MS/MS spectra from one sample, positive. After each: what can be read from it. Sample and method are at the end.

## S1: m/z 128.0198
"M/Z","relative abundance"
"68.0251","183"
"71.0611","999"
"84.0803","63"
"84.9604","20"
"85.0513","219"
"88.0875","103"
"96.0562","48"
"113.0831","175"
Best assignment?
Unassigned. RT = 0.2 min

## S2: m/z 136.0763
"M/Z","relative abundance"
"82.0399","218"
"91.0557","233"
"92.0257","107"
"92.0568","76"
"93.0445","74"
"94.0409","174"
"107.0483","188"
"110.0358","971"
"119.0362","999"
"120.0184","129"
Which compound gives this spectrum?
The ion is C8H10NO+. Possibly formed in the source. RT = 0.3 min

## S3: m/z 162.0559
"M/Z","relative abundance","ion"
"89.0389","101","C7H5+ (C2H3NO2 lost)"
"103.0543","712","C8H7+ (CHNO2 lost)"
"105.0448","70",""
"106.0644","73","C7H8N+ (C2O2 lost)"
"107.0506","107","C7H7O+ (C2HNO lost)"
"116.0499","228","C8H6N+ (CH2O2 lost)"
"120.0813","999",""
"134.0609","127","C8H8NO+ (CO lost)"
"144.0454","107","C9H6NO+ (H2O lost)"
"162.0560","117","precursor"
Identity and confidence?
C9H8NO2+; most likely C9H7NO2 as [M+H]+. No structure assigned. Estimated probability 0.77. RT = 0.5 min.
Ranked candidates for C9H7NO2 [M+H]+: 2,8-Quinolinediol, O=c1ccc2cccc(O)c2[nH]1 0.07; Jineol, Oc1cnc2c(O)cccc2c1 0.07; other 0.86

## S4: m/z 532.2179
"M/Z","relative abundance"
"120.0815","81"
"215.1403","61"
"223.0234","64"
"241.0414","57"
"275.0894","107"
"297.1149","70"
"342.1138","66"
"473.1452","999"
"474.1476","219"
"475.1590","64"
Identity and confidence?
Precursor loses C3H9N to 473.1452. Small ions: 120.0815 C8H10N+. RT = 2.9 min

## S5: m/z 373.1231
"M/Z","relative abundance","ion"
"132.0816","118","C9H10N+"
"133.0898","35",""
"134.0594","81","C8H8NO+"
"135.0678","123","C8H9NO+•"
"136.0746","113",""
"150.0916","999","C9H12NO+"
"151.0989","267","C9H13NO+•"
"355.1116","244","C19H19N2O3S+ (H2O lost)"
"356.1133","38",""
"373.1219","442","precursor"
What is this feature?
Likely Hydroxypioglitazone, CC(O)c1ccc(CCOc2ccc(CC3SC(=O)NC3=O)cc2)nc1 (C19H20N2O4S, [M+H]+). Estimated probability 0.81. RT = 3.3 min.
Ranked candidates for C19H20N2O4S [M+H]+: Hydroxypioglitazone, CC(O)c1ccc(CCOc2ccc(CC3SC(=O)NC3=O)cc2)nc1 0.81; CCc1ccc(C(O)COc2ccc(CC3SC(=O)NC3=O)cc2)nc1 0.06; other 0.13

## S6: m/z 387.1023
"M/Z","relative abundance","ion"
"119.0733","142","C8H9N+•"
"120.0790","46",""
"146.0595","67","C9H8NO+"
"164.0705","999","C9H10NO2+"
"165.0757","215",""
"281.0964","37",""
"387.1013","532","precursor"
Which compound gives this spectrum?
[M+H]+ of C19H18N2O5S; best candidate, uncertain: O=C(O)Cc1ccc(CCOc2ccc(CC3SC(=O)NC3=O)cc2)nc1. Estimated probability 0.65. RT = 3.3 min.
Ranked candidates for C19H18N2O5S [M+H]+: O=C(O)Cc1ccc(CCOc2ccc(CC3SC(=O)NC3=O)cc2)nc1 0.65; other 0.35

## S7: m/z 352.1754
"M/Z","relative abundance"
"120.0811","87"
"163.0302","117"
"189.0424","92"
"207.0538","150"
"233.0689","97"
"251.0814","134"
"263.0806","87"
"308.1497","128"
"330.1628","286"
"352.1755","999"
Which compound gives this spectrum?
Small ions: 120.0811 C8H10N+. RT = 3.3 min

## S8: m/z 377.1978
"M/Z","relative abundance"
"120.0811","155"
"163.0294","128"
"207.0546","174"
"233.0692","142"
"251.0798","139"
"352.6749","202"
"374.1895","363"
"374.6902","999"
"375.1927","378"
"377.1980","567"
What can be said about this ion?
Small ions: 120.0811 C8H10N+. RT = 3.4 min

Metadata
Organism or sample type: Homo sapiens
Acquired on: impact
Material: feces
Treatment: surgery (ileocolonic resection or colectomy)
Clinical group: ulcerative colitis
Study: SEED Grants - IBD Fecal
